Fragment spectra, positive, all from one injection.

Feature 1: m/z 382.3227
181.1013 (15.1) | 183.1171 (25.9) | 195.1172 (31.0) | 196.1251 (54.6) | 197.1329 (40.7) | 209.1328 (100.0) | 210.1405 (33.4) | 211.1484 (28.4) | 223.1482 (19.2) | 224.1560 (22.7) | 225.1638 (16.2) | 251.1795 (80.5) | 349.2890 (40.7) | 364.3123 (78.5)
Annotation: Precursor loses H2O to 364.3123. Formula: undetermined. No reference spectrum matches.

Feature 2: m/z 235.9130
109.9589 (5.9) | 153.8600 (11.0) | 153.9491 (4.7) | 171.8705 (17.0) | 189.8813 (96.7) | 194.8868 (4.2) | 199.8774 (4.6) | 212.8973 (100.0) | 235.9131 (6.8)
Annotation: Reads as inorganic or metal-containing ion. Estimated probability 0.80.

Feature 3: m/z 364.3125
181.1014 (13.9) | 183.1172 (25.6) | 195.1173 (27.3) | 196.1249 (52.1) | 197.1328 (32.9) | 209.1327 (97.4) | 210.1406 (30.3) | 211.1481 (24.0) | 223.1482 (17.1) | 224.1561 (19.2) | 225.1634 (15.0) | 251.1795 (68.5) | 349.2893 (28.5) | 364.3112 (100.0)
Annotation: Formula: undetermined. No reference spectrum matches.

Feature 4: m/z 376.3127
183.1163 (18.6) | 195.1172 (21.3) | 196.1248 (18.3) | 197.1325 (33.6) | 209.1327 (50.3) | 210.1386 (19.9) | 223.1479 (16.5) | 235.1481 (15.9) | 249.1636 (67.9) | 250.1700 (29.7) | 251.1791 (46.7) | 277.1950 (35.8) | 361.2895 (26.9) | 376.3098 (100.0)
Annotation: Formula: undetermined. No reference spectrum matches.

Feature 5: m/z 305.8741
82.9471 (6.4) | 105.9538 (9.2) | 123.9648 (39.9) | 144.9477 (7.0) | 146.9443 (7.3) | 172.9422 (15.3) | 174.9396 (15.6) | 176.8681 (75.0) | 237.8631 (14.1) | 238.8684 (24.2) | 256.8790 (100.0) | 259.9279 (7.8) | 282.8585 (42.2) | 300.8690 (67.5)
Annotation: Reads as inorganic or metal-containing ion. Estimated probability 0.80.

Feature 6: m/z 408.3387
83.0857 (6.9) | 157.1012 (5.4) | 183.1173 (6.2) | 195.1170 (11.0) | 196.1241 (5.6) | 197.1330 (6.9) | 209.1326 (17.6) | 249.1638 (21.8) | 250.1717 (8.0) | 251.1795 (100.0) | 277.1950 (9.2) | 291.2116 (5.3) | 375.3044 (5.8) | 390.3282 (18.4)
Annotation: Precursor loses H2O to 390.3282. Tentative formulas, best first: C27H42N3+, score 0.08. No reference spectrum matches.

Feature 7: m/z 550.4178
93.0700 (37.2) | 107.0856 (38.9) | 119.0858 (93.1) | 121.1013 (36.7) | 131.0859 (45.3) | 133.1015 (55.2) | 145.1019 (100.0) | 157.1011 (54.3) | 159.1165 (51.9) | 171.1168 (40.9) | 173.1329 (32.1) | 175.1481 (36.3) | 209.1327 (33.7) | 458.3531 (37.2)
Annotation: Formula: undetermined. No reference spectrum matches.

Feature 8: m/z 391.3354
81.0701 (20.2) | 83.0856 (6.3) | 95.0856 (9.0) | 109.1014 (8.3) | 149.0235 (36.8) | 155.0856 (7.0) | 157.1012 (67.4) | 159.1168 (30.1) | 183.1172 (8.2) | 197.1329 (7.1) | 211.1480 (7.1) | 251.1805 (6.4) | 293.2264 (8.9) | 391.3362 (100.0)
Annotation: Best ion formula, uncertain: C29H43+. Another ion of the same compound would help confirm this. Estimated probability 0.74.
Fragment ions: 391.3362 = precursor; 293.2264 = C22H29+ (loss of C7H14); 251.1805 = C19H23+; 211.1480 = C16H19+; 197.1329 = C15H17+; 183.1172 = C14H15+; 159.1168 = C12H15+; 157.1012 = C12H13+; 155.0856 = C12H11+; 109.1014 = C8H13+; 95.0856 = C7H11+; 83.0856 = C6H11+; 81.0701 = C6H9+

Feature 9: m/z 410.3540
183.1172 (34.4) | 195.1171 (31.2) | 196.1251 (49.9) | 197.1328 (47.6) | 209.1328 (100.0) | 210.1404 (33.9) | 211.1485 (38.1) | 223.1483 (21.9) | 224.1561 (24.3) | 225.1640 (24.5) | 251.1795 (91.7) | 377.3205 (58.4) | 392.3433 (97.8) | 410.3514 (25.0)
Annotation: Precursor loses H2O to 392.3433. Formula: undetermined. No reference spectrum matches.

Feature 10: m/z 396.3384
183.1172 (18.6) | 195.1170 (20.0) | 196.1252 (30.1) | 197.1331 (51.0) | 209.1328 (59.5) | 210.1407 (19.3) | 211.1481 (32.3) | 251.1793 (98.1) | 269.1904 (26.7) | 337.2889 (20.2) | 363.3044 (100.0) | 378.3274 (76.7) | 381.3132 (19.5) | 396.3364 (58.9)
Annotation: Precursor loses H2O to 378.3274. Formula: undetermined. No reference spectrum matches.

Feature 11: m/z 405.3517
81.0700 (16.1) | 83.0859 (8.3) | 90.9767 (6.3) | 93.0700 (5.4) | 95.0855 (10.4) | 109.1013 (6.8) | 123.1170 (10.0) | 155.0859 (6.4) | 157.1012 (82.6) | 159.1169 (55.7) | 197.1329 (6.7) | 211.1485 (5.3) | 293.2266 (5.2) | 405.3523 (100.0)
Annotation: Best ion formula, uncertain: C30H45+. Estimated probability 0.59.
Fragment ions: 405.3523 = precursor; 293.2266 = C22H29+; 211.1485 = C16H19+; 197.1329 = C15H17+; 159.1169 = C12H15+; 157.1012 = C12H13+; 155.0859 = C12H11+; 123.1170 = C9H15+; 109.1013 = C8H13+; 95.0855 = C7H11+; 93.0700 = C7H9+; 83.0859 = C6H11+; 81.0700 = C6H9+

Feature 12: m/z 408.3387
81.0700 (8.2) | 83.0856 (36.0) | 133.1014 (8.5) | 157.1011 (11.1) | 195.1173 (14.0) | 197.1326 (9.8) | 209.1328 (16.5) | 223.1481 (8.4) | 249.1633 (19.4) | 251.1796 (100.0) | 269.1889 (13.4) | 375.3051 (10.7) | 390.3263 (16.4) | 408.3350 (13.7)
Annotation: Tentative formulas, best first: C27H42N3+, score 0.45. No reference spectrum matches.

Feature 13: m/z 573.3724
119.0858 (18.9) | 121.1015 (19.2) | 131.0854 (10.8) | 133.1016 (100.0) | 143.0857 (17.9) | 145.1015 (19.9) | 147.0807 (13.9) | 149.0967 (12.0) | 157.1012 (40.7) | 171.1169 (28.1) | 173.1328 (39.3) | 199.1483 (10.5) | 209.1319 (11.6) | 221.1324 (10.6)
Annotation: Best ion formula, uncertain: C41H49O2+. Estimated probability 0.56.
Fragment ions: 221.1324 = C17H17+; 209.1319 = C16H17+; 199.1483 = C15H19+; 173.1328 = C13H17+; 171.1169 = C13H15+; 157.1012 = C12H13+; 149.0967 = C10H13O+; 147.0807 = C10H11O+; 145.1015 = C11H13+; 143.0857 = C11H11+; 133.1016 = C10H13+; 131.0854 = C10H11+; 121.1015 = C9H13+; 119.0858 = C9H11+

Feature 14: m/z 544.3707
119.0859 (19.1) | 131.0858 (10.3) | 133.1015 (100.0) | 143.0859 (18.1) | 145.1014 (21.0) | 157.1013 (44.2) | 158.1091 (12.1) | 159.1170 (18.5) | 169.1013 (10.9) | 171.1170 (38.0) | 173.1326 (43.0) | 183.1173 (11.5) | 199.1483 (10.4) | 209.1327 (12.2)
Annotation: Formula: undetermined. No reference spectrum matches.

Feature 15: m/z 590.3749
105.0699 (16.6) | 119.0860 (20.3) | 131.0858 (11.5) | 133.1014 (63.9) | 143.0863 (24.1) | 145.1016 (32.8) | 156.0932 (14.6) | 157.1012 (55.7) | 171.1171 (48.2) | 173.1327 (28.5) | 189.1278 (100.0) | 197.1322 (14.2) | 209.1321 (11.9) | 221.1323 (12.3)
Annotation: Tentative formulas, best first: C26H56NO13+, score 0.41. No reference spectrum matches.

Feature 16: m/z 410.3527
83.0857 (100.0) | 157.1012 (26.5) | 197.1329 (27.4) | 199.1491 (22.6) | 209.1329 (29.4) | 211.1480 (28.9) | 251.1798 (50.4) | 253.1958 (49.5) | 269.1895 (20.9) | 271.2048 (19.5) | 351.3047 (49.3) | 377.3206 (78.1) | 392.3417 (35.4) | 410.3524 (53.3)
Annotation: Precursor loses H2O to 392.3417. Formula: undetermined. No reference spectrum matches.

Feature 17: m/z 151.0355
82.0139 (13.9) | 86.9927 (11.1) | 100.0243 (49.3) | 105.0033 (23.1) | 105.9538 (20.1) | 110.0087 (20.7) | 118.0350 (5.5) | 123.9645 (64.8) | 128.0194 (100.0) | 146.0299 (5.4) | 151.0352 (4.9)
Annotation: Likely magnesium adduct ion: MgC5H7N2O2+. Estimated probability 0.79.

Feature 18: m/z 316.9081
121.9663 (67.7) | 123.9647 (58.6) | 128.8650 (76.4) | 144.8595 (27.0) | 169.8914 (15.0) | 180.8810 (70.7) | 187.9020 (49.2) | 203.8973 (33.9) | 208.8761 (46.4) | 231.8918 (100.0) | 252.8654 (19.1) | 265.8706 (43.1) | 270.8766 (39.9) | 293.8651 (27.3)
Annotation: Reads as inorganic or metal-containing ion. Estimated probability 0.80.

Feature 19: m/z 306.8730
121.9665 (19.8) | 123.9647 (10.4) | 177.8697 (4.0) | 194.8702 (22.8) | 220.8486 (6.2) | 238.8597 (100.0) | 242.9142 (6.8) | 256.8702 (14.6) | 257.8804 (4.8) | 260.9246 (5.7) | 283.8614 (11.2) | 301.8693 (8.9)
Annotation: Reads as inorganic or metal-containing ion. Estimated probability 0.80.

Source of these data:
Acquired on: Q Exactive
Preparation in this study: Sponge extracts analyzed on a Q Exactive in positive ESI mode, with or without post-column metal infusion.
Method: positive mode, Fe/Cu/Zn infusion
Material: sponge extract
Study: 06102022 QE pos-mode
